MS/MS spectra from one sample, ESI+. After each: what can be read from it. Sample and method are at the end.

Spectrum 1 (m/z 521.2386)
Weak, below 15%: [136.0761 [C8H10NO+] 70.0647 [C4H8N+]]
Medium, 15-50%: [259.1152 [C10H17N3O5+•]]
Strong, above 50% of base peak: [261.1231 [C14H17N2O3+]]
Tentative composition C28H33N4O6+. Confidence 0.81. RT 1.2 min.

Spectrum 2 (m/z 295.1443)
Weak, below 15%: [130.0652 [C9H8N+] 85.0395]
Medium, 15-50%: [295.1441 [precursor]]
Strong, above 50% of base peak: [120.0806 [C8H10N+]]
Ion C18H19N2O2+, likely [M+H]+ of C18H18N2O2; structure open. Confidence 0.87. RT 6.4 min.

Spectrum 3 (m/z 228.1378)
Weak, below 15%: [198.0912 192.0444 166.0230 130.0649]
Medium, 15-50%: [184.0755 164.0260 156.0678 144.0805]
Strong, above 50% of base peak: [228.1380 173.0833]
Small ions: 144.0805 C10H10N+, 130.0649 C9H8N+. Commonly read as 130.0649 (indole methylene), though other structures fit. RT 7.4 min.

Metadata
Sample origin: Burkholderia ambifaria
Instrument: impact II
Medium: LB
Treatment: untreated control
Strain: HI4274
Time: 24 h
Extract: ethyl acetate
Project: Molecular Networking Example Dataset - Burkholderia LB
